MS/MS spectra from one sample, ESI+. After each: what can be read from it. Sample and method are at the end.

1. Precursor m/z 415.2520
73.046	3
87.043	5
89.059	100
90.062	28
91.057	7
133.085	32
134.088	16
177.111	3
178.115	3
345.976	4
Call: Tentatively Nonaethylene glycol, OCCOCCOCCOCCOCCOCCOCCOCCOCCO (C18H38O10, [M+H]+). (p = 0.56). tR 9.8 min.
Peak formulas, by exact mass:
- 87.043 C4H7O2+
- 89.059 C4H9O2+
- 133.085 C6H13O3+
Candidates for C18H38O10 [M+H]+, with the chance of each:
- Nonaethylene glycol, OCCOCCOCCOCCOCCOCCOCCOCCOCCO: 0.56
- something else: 0.44

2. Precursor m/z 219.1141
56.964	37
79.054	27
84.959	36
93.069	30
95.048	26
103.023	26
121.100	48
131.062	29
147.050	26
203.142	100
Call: Low-mass fragments fit 93.069 C7H9+, 79.054 C6H7+. No formula scored well. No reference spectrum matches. tR 9.8 min.

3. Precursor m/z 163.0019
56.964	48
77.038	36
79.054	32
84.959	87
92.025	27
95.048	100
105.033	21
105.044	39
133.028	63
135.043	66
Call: Probably not a sample metabolite as such: calcium adduct ion, CaC2H7N2O4+. (p = 0.62). tR 10.0 min.

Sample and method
Species: Homo sapiens
Acquired on: Orbitrap Fusion Lumos
Group: suite 2 material B
Method: C18 HSS T3, positive mode
Material: plasma (NIST RM 8231 suite)
Extract: cold ethanol protein precipitation
Dataset: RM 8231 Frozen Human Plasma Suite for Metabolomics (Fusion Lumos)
